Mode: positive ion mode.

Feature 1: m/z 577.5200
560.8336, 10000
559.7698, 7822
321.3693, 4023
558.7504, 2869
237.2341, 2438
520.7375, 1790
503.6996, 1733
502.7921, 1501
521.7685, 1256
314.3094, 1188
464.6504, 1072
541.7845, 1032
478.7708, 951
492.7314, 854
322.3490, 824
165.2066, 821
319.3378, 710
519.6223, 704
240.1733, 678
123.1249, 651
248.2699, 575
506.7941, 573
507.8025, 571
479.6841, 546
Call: Composition C37H69O4+; not identified further. This scan alone may not settle the call. Elutes at 69.3 min.

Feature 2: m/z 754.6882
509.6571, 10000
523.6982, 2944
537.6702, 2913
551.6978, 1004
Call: Composition C46H92NO6+; not identified further. This scan alone may not settle the call. Elutes at 69.3 min.

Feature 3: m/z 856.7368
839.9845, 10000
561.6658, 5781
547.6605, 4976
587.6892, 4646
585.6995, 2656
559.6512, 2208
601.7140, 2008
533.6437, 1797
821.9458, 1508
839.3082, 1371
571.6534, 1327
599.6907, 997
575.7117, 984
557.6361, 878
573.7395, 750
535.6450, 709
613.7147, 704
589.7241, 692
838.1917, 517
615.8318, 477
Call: Best ion formula, uncertain: C54H98NO6+. Elutes at 69.4 min.

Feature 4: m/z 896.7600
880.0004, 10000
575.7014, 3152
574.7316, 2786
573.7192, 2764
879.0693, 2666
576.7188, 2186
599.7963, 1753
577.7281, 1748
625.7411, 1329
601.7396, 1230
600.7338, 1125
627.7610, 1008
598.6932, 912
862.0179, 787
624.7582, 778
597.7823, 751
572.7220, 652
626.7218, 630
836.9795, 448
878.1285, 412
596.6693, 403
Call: Best ion formula, uncertain: C57H102NO6+. This scan alone may not settle the call. Elutes at 69.4 min.

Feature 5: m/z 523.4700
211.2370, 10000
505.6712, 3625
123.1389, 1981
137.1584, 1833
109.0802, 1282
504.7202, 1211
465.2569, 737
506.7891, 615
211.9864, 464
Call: Composition C33H63O4+; not identified further. This scan alone may not settle the call. Elutes at 69.5 min.

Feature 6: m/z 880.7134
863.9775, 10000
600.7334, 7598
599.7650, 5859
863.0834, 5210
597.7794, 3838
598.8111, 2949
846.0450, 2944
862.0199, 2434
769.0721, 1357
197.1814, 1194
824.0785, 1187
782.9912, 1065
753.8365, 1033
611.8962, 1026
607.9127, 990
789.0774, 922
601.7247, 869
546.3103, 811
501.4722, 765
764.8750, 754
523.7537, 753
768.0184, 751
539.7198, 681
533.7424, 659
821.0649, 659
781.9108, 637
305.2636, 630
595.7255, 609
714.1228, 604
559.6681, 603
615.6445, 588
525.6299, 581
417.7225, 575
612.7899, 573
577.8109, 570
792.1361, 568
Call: Best ion formula, uncertain: C52H99NO7P+. Much of the strong signal is not assigned to this ion. Elutes at 69.5 min.

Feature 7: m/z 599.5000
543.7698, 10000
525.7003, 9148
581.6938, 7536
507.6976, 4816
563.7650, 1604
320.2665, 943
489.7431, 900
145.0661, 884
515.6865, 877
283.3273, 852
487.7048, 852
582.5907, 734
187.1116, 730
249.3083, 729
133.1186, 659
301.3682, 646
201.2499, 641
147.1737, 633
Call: Composition C37H68NaO4+; not identified further. This ion alone may not settle the call. Elutes at 70.4 min.

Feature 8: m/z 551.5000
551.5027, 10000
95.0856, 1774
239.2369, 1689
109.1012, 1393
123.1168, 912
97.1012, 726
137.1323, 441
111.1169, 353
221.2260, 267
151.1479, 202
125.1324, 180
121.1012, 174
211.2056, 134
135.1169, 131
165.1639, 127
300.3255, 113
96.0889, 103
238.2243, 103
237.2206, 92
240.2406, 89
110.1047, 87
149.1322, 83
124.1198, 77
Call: Composition C35H67O4+; not identified further. Class: Glycerolipids. Elutes at 70.5 min.
Peak assignments: 551.5027: precursor | 239.2369: C16H31O+ | 237.2206: C16H29O+ | 221.2260: C16H29+ | 211.2056: C14H27O+ | 165.1639: C12H21+ | 151.1479: C11H19+ | 149.1322: C11H17+ | 137.1323: C10H17+ | 135.1169: C10H15+ | 125.1324: C9H17+ | 123.1168: C9H15+ | 121.1012: C9H13+ | 111.1169: C8H15+ | 109.1012: C8H13+ | 97.1012: C7H13+ | 95.0856: C7H11+

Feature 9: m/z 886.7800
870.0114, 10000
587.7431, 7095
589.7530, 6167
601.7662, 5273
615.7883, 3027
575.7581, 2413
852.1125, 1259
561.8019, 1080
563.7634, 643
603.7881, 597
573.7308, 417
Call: Composition C56H104NO6+; not identified further. This scan alone may not settle the call. Elutes at 70.5 min.

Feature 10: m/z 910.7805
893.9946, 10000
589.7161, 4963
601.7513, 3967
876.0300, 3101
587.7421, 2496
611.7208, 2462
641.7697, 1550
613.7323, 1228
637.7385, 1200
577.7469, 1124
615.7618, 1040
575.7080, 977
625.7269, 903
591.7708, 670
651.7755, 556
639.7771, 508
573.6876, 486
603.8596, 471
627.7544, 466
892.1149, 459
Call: Best ion formula, uncertain: C58H104NO6+. This scan alone may not settle the call. Elutes at 70.5 min.

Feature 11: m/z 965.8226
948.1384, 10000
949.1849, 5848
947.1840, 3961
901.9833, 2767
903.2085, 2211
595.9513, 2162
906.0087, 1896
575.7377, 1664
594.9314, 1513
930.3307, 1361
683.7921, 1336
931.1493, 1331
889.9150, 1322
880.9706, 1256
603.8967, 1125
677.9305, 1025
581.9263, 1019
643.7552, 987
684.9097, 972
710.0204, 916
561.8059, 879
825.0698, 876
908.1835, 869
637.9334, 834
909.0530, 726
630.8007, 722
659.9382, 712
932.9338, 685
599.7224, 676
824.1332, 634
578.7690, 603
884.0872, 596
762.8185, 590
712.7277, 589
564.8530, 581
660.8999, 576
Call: Best ion formula, uncertain: C61H109N2O6+. This ion alone may not settle the call. Elutes at 70.6 min.

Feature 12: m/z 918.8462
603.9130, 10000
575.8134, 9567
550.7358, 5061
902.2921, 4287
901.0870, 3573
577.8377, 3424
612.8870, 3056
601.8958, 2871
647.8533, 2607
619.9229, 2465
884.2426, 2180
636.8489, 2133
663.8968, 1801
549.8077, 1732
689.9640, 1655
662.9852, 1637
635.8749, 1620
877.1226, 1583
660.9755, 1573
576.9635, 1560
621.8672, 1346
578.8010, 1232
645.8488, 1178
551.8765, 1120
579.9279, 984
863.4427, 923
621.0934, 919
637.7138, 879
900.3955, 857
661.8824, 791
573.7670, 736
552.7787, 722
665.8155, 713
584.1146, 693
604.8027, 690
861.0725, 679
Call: Best ion formula, uncertain: C58H112NO6+. Elutes at 70.7 min.

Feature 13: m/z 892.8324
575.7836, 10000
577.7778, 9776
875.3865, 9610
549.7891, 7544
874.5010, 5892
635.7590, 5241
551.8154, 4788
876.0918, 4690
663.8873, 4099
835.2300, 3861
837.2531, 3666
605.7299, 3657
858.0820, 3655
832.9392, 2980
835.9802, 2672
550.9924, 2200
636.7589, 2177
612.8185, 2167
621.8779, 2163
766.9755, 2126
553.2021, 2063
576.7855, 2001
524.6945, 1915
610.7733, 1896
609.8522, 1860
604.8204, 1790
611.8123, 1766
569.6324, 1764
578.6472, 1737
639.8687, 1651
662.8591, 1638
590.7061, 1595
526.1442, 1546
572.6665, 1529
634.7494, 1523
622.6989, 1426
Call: Best ion formula, uncertain: C56H110NO6+. This scan alone may not settle the call. Elutes at 70.7 min.

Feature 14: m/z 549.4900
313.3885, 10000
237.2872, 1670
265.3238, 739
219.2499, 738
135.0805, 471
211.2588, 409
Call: Composition C35H65O4+; not identified further. This scan alone may not settle the call. Elutes at 71.0 min.

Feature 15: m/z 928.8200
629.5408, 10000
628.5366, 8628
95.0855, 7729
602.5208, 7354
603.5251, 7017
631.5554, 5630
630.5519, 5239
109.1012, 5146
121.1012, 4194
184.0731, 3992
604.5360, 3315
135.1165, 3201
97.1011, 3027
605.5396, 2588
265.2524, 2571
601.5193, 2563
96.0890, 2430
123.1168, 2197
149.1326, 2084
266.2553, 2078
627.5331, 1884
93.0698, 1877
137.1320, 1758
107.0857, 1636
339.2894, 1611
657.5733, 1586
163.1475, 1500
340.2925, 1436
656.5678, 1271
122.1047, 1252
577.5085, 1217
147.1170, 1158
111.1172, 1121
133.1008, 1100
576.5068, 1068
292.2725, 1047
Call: By mass alone: 149.1326 C11H17+, 147.1170 C11H15+, 137.1320 C10H17+, 135.1165 C10H15+, 133.1008 C10H13+, 123.1168 C9H15+, 121.1012 C9H13+, 111.1172 C8H15+, 109.1012 C8H13+, 107.0857 C8H11+, 97.1011 C7H13+, 95.0855 C7H11+, 93.0698 C7H9+. Elutes at 71.0 min.

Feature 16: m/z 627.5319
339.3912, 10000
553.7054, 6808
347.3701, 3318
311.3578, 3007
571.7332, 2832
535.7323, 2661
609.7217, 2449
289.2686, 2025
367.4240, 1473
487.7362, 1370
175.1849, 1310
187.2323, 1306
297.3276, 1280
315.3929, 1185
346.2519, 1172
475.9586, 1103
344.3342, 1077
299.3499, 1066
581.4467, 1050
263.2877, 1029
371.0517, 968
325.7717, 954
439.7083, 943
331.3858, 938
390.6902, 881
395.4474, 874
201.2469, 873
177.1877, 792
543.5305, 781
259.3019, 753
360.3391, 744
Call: Best ion formula, uncertain: C41H71O4+. This scan alone may not settle the call. Elutes at 71.2 min.

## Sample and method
Organism or sample type: Homo sapiens
Acquired on: LTQ Orbitrap Velos
Treatment: mock infection
Material: primary human airway epithelial cells
Time: 48 h
Method: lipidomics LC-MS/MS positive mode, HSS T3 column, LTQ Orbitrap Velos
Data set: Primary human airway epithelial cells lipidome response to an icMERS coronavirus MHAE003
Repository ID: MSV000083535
